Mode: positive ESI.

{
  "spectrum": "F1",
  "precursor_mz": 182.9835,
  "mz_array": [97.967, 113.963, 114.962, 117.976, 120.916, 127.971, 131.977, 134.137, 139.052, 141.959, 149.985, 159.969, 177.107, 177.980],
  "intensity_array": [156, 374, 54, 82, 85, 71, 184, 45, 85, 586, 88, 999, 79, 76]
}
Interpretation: Reads as inorganic or metal-containing ion. (p = 0.80). RT 1.3 min.

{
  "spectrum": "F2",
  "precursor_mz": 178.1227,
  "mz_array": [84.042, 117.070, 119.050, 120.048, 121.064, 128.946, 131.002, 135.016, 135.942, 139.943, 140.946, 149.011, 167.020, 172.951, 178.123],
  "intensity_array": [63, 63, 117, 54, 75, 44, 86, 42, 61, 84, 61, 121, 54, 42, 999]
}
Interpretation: Ion formula probably C11H16NO+. RT 2.4 min.

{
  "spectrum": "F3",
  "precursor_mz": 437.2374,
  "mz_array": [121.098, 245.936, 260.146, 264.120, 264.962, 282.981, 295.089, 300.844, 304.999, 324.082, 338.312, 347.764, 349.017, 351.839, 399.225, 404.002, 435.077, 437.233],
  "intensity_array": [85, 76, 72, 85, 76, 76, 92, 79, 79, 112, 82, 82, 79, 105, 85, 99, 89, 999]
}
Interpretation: Ion formula probably C18H38NaO10+. This ion alone may not settle the call. RT 2.5 min.

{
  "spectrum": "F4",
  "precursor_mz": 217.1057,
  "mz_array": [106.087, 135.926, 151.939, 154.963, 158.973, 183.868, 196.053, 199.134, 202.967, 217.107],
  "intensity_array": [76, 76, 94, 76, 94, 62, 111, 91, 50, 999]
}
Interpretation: Ion formula probably C10H17O5+. A better scan would help confirm this. RT 3.3 min.

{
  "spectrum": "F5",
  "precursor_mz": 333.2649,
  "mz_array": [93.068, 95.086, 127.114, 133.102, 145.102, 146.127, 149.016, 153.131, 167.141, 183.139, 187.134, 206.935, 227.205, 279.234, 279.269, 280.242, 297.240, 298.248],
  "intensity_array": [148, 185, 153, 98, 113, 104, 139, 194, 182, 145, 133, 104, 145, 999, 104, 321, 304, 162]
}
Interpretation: Ion formula probably C18H37O5+. A better scan would help confirm this. RT 4.7 min.

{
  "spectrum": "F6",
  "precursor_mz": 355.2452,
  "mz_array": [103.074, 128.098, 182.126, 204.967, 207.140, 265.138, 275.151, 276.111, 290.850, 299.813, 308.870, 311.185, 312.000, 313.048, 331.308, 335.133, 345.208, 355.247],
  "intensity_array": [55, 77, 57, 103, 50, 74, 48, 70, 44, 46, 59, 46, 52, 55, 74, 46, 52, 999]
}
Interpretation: Ion formula probably C18H36NaO5+. This ion alone may not settle the call. RT 4.7 min.

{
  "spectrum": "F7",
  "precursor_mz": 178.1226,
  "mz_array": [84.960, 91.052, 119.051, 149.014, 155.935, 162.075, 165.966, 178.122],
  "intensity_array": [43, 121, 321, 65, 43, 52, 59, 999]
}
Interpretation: The ion is C11H16NO+. RT 4.8 min.

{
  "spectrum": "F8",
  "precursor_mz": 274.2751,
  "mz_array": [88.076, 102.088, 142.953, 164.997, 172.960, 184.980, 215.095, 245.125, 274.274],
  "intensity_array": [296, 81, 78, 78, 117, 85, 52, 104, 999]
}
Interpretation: Ion formula probably C16H36NO2+. RT 4.9 min.

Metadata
MS platform: maXis
Study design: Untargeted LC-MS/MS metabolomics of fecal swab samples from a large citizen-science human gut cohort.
Sample: run type: blank
Project: AmericanGut3K dataset
MassIVE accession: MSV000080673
